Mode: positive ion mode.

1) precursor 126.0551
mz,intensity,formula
80.0500,215,C5H6N+ (CH2O2 lost)
108.0447,999,C6H6NO+ (H2O lost)
126.0551,440,precursor
-> C6H8NO2+; most likely C6H7NO2 as [M+H]+. No structure assigned. Confidence 0.88. It comes off at 21 s.

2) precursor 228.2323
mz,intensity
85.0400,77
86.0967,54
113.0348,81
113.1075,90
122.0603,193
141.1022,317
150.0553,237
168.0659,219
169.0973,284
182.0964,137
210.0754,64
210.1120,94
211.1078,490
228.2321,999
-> Tentative composition C14H30NO+. This scan alone may not settle the call. Some main peaks are unassigned, so the spectrum may be mixed. It comes off at 22 s.

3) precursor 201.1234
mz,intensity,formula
60.0451,571,C2H6NO+ (C7H11NO2 lost)
72.0450,65,C3H6NO+ (C6H11NO2 lost)
86.0969,999,C5H12N+ (C4H5NO3 lost)
87.0557,111,C3H7N2O+ (C6H10O2 lost)
114.0917,121,C6H12NO+ (C3H5NO2 lost)
127.0394,70,C6H7O3+ (C3H10N2 lost)
128.1071,174,C7H14NO+ (C2H3NO2 lost)
141.1024,94,C7H13N2O+ (C2H4O2 lost)
153.1023,186,C8H13N2O+ (CH4O2 lost)
155.1179,95,C8H15N2O+ (CH2O2 lost)
156.1021,117,C8H14NO2+ (CH3NO lost)
173.1284,362,C8H17N2O2+ (CO lost)
183.1129,151,C9H15N2O2+ (H2O lost)
201.1229,395,precursor
-> C9H17N2O3+; most likely C9H16N2O3 as [M+H]+. No structure assigned. Likely class: Carboxylic acids and derivatives. Confidence 0.89. It comes off at 23 s.
Candidates, with the chance of each: CC(C)CC1N=C(O)C(CO)N=C1O as [M+H]+ 30%; Cyclo-(Ile-Ser), CCC(C)C1NC(=O)C(CO)NC1=O as [M+H]+ 14%; Serylleucine, CC(C)CC(NC(=O)C(N)CO)C(=O)O as [M+H-H2O]+ 5%; not listed 51%

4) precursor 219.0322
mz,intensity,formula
56.9656,167,
101.0059,117,C4H5OS+ (C4H6O4 lost)
101.0236,168,C4H5O3+ (C4H6O2S lost)
127.0391,999,C6H7O3+ (C2H4O2S lost)
141.0006,132,C6H5O2S+ (C2H6O3 lost)
147.0333,72,
153.0549,114,C8H9O3+ (H2O2S lost)
155.0162,150,C7H7O2S+ (CH2O2 + H2O lost)
155.0816,209,
159.0112,117,C6H7O3S+ (C2H4O2 lost)
165.0435,125,
183.0115,144,C8H7O3S+ (2 H2O lost)
201.0220,143,C8H9O4S+ (H2O lost)
219.0320,626,precursor
-> Tentative composition C8H11O5S+. Confidence 0.82. It comes off at 23 s.

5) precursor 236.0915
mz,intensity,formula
119.0730,249,C8H9N+•
146.0602,89,C9H8NO+ (C3H6O3 lost)
148.0390,100,C8H6NO2+ (C4H8O2 lost)
158.0595,93,C10H8NO+ (C2H6O3 lost)
162.0546,154,C9H8NO2+ (C3H6O2 lost)
172.0760,229,C11H10NO+ (CH2O2 + H2O lost)
172.1121,113,
176.0706,106,C10H10NO2+ (C2H4O2 lost)
190.0859,107,C11H12NO2+ (CH2O2 lost)
190.1227,999,
200.0708,488,C12H10NO2+ (2 H2O lost)
218.0813,346,C12H12NO3+ (H2O lost)
220.2619,220,
236.0920,919,precursor
-> Composition C12H14NO4+; not identified further. Confidence 0.95. It comes off at 23 s.

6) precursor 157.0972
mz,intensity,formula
55.0549,220,C4H7+ (C3H6N2O2 lost)
69.0705,85,C5H9+ (C2H4N2O2 lost)
72.0814,999,C4H10N+ (C3H3NO2 lost)
83.0496,370,C5H7O+ (C2H6N2O lost)
84.0814,343,C5H10N+ (C2H3NO2 lost)
97.0286,142,C5H5O2+ (C2H8N2 lost)
97.0652,88,C6H9O+ (CH4N2O lost)
100.0761,278,C5H10NO+ (C2H3NO lost)
111.0443,237,C6H7O2+ (CH6N2 lost)
112.0760,254,C6H10NO+ (CH3NO lost)
125.0026,244,
129.1024,98,C6H13N2O+ (CO lost)
139.0388,455,
157.0973,581,precursor
-> C7H13N2O2+; most likely C7H12N2O2 as [M+H]+. No structure assigned. Likely class: Carboxylic acids and derivatives. Confidence 0.87. It comes off at 24 s.
Candidates for C7H12N2O2 [M+H]+, with the chance of each: CC(C)C1NC(=O)CNC1=O 7%; 3-propylpiperazine-2,5-dione, CCCC1NC(=O)CNC1=O 3%; not listed 90%

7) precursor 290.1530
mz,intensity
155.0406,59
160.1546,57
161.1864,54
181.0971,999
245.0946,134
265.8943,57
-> Neutral losses: C2H7N to 245.0946. Ranked ion formulas (unconfirmed): C12H24N3O3S+, score 0.17. It comes off at 25 s.

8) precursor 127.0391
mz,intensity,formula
53.0393,47,C4H5+ (C2H2O3 lost)
55.0185,27,C3H3O+ (C3H4O2 lost)
55.9351,27,
69.0341,21,C4H5O+ (C2H2O2 lost)
71.0498,65,C4H7O+ (C2O2 lost)
81.0341,50,C5H5O+ (CH2O2 lost)
82.0292,18,
84.0450,63,
99.0445,141,C5H7O2+ (CO lost)
109.0288,62,C6H5O2+ (H2O lost)
109.0399,54,
109.0481,67,
110.0239,192,
127.0392,999,precursor
-> Composition C6H7O3+; not identified further. Confidence 1.00. It comes off at 25 s.

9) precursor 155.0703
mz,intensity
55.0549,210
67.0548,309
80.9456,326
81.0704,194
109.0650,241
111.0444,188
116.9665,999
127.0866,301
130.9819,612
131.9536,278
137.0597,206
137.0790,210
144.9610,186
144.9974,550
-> Neutral losses: H2O to 137.0597, CH2O2 to 109.0650, C2H2O3 to 81.0704. By mass alone: 111.0444 C6H7O2+, 109.0650 C7H9O+, 81.0704 C6H9+, 67.0548 C5H7+. It comes off at 27 s.

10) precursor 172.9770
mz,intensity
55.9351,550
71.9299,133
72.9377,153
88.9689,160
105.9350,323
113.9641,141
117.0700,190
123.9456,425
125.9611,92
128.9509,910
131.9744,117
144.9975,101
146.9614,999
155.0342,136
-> Reads as inorganic or metal-containing ion. Confidence 0.80. It comes off at 27 s.

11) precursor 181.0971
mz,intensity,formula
70.0657,56,C4H8N+ (C5H5NO2 lost)
79.0547,40,C6H7+ (C3H6N2O2 lost)
107.0495,29,C7H7O+ (C2H6N2O lost)
115.9701,24,
125.0711,177,C6H9N2O+ (C3H4O lost)
129.9858,33,
135.0439,34,C8H7O2+ (CH6N2 lost)
135.0805,29,
144.0012,32,
153.0547,30,
153.1025,69,C8H13N2O+ (CO lost)
153.1387,39,
158.0169,146,
181.0971,999,precursor
-> Tentative composition C9H13N2O2+. Confidence 0.68. It comes off at 27 s.

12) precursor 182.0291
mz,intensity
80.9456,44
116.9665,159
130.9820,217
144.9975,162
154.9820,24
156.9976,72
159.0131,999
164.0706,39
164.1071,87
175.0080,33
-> Reads as inorganic or metal-containing ion. This scan alone may not settle the call. Confidence 0.78. It comes off at 28 s.

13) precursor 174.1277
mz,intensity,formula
55.9350,36,
118.0652,79,C8H8N+ (C4H8 lost)
132.0807,220,C9H10N+ (C3H6 lost)
145.0890,51,C10H11N+•
146.9622,31,
158.0968,34,C11H12N+ (CH4 lost)
159.1043,84,C11H13N+•
174.1278,999,precursor
-> [M+H]+ of C12H15N; probably 2,2,4-Trimethyl-1,2-dihydroquinoline, CC1=CC(C)(C)Nc2ccccc21 or a near isomer. Confidence 0.73. It comes off at 29 s.
Candidates for C12H15N [M+H]+, with the chance of each: 2,2,4-Trimethyl-1,2-dihydroquinoline, CC1=CC(C)(C)Nc2ccccc21 48%; not listed 52%

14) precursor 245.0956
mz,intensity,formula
70.0657,116,C4H8N+ (C6H9NO3S lost)
74.0970,20,
91.0547,40,C7H7+ (C3H10N2O3S lost)
120.0809,104,C8H10N+ (C2H7NO3S lost)
125.0708,72,C6H9N2O+ (C4H8O2S lost)
154.0735,27,
181.0971,999,C9H13N2O2+ (CH4OS lost)
203.0813,33,
245.0933,28,precursor
-> Tentatively Cyclo(L-Pro-OMet), C[S+]([O-])CCC1NC(=O)C2CCCN2C1=O or a related isomer (C10H16N2O3S, [M+H]+). Likely class: Carboxylic acids and derivatives. Confidence 0.55. It comes off at 29 s.
Candidates for C10H16N2O3S [M+H]+, with the chance of each: Cyclo(L-Pro-OMet), C[S+]([O-])CCC1NC(=O)C2CCCN2C1=O 55%; not listed 45%

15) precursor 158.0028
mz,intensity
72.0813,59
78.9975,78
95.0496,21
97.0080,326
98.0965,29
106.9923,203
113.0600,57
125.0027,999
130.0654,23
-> No annotation. It comes off at 33 s.

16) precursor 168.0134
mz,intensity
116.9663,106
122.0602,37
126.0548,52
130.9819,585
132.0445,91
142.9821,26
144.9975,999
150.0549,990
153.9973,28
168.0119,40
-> Reads as inorganic or metal-containing ion. This scan alone may not settle the call. Confidence 0.78. It comes off at 33 s.

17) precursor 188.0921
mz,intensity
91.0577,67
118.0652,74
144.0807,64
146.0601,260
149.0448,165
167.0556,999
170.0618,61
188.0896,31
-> Reads as siloxane background ion. Confidence 0.95. It comes off at 36 s.

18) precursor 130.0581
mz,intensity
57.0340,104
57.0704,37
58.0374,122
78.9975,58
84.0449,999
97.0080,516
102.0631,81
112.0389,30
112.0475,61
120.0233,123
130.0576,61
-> Tentative composition C6H9O3+. What was isolated is the M+1 isotope of that ion. It comes off at 38 s.

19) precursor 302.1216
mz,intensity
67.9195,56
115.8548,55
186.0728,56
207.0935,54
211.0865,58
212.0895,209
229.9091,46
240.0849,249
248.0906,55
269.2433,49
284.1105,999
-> Tentative composition C16H17N2O4+. What was isolated is the M+1 isotope of that ion. It comes off at 41 s.

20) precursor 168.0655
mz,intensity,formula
116.9662,45,
122.0600,62,C7H8NO+ (CH2O2 lost)
130.9819,159,
132.0445,103,C8H6NO+ (2 H2O lost)
140.0345,24,
144.9975,249,
150.0549,999,C8H8NO2+ (H2O lost)
168.0655,85,precursor
-> C8H10NO3+; most likely C8H9NO3 as [M+H]+. No structure assigned. Confidence 0.89. It comes off at 42 s.

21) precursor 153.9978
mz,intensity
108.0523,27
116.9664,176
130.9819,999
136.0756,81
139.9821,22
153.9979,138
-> Reads as inorganic or metal-containing ion. Confidence 0.80. It comes off at 43 s.

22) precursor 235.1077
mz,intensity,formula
60.0450,205,C2H6NO+ (C10H9NO2 lost)
87.0557,117,C3H7N2O+ (C9H8O2 lost)
91.0546,61,C7H7+ (C5H8N2O3 lost)
120.0810,999,C8H10N+ (C4H5NO3 lost)
144.0811,74,C10H10N+ (C2H5NO3 lost)
160.0758,41,C10H10NO+ (C2H5NO2 lost)
161.0600,31,
162.0916,156,C10H12NO+ (C2H3NO2 lost)
175.0390,53,C10H7O3+ (C2H8N2 lost)
179.1069,48,C11H15O2+ (CN2O lost)
189.1027,40,
207.1128,292,C11H15N2O2+ (CO lost)
218.8846,113,
235.1077,155,precursor
-> Tentatively CYCLO(-PHE-SER), O=C1NC(Cc2ccccc2)C(=O)NC1CO or a related isomer (C12H14N2O3, [M+H]+). Likely class: Carboxylic acids and derivatives. Confidence 0.61. It comes off at 47 s.
Candidates, with the chance of each: CYCLO(-PHE-SER), O=C1NC(Cc2ccccc2)C(=O)NC1CO as [M+H]+ 61%; Ser-phe, NC(CO)C(=O)NC(Cc1ccccc1)C(=O)O as [M+H-H2O]+ 6%; not listed 33%

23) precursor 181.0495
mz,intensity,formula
79.0548,202,C6H7+ (C3H2O4 lost)
87.0081,119,C3H3O3+ (C6H6O lost)
107.0495,159,C7H7O+ (C2H2O3 lost)
107.0858,76,
121.0653,212,
122.0683,246,
135.0442,104,C8H7O2+ (CH2O2 lost)
135.0806,136,
138.9862,130,
151.0385,69,C8H7O3+ (CH2O lost)
153.0550,152,C8H9O3+ (CO lost)
153.1385,86,
163.0390,86,C9H7O3+ (H2O lost)
181.0495,999,precursor
-> Composition C9H9O4+; not identified further. Confidence 0.99. It comes off at 49 s.

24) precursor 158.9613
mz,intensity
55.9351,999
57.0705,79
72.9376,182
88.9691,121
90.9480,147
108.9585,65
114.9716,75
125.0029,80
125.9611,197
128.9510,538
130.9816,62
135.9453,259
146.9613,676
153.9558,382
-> Reads as inorganic or metal-containing ion. Confidence 0.80. It comes off at 49 s.

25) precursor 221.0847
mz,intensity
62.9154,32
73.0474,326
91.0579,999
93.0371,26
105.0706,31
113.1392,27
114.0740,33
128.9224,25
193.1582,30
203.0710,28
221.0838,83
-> Reads as metal adduct ion. This scan alone may not settle the call. Confidence 0.95. It comes off at 50 s.

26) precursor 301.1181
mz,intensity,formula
185.0710,81,C11H9N2O+ (C5H8O3 lost)
211.0866,326,C13H11N2O+ (C3H6O3 lost)
213.0655,38,
222.0789,23,
223.0864,26,
235.0866,40,C15H11N2O+ (CH6O3 lost)
239.0814,338,C14H11N2O2+ (C2H6O2 lost)
247.0865,61,C16H11N2O+ (3 H2O lost)
265.0968,56,
283.1075,999,C16H15N2O3+ (H2O lost)
301.1183,40,precursor
-> Tentatively 3,4,5-trihydroxy-1-(9H-pyrido[3,4-b]indol-1-yl)pentan-1-one, O=C(CC(O)C(O)CO)c1nccc2c1[nH]c1ccccc12 (C16H16N2O4, [M+H]+). Confidence 0.64. It comes off at 50 s.
Candidates for C16H16N2O4 [M+H]+, with the chance of each: 3,4,5-trihydroxy-1-(9H-pyrido[3,4-b]indol-1-yl)pentan-1-one, O=C(CC(O)C(O)CO)c1nccc2c1[nH]c1ccccc12 64%; 3,4,5-trihydroxy-2-(9H-pyrido[3,4-b]indol-1-yl)pentanal, O=CC(c1nccc2c1[nH]c1ccccc12)C(O)C(O)CO 3%; not listed 33%

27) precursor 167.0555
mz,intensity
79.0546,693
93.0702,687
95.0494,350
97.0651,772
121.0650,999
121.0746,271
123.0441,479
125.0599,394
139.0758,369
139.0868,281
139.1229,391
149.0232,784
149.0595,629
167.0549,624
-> By mass alone: 97.0651 C6H9O+. It comes off at 52 s.

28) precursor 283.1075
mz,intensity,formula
91.0576,41,
169.0763,25,C11H9N2+ (C5H6O3 lost)
185.0708,179,C11H9N2O+ (C5H6O2 lost)
211.0865,603,C13H11N2O+ (C3H4O2 lost)
213.0658,59,C12H9N2O2+ (C4H6O lost)
222.0803,41,
223.0866,51,C14H11N2O+ (C2H4O2 lost)
223.9607,29,
235.0861,83,
239.0814,554,C14H11N2O2+ (C2H4O lost)
247.0866,104,C16H11N2O+ (2 H2O lost)
265.0976,65,C16H13N2O2+ (H2O lost)
268.9785,153,
283.1075,999,precursor
-> C16H15N2O3+; most likely C16H14N2O3 as [M+H]+. No structure assigned. Confidence 0.86. It comes off at 52 s.

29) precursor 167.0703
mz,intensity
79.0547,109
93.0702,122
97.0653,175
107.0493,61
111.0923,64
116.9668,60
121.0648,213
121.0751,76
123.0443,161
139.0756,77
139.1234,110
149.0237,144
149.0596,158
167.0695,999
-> Neutral losses: H2O to 149.0596, CO to 139.0756, CH2O2 to 121.0648, C2H2O3 to 93.0702. By mass alone: 139.0756 C8H11O2+, 123.0443 C7H7O2+, 121.0648 C8H9O+, 107.0493 C7H7O+, 97.0653 C6H9O+, 93.0702 C7H9+, 79.0547 C6H7+. It comes off at 53 s.

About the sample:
Listed for the study as a whole: Botrytis cinerea, Bacillus subtilis
MS platform: Q Exactive HF
Study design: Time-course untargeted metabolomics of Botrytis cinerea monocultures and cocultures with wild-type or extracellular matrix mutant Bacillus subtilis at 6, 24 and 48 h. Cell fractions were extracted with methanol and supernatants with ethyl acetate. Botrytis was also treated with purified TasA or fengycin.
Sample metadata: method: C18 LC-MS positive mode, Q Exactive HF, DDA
Study: Botrytis-Bacillus - Interaction
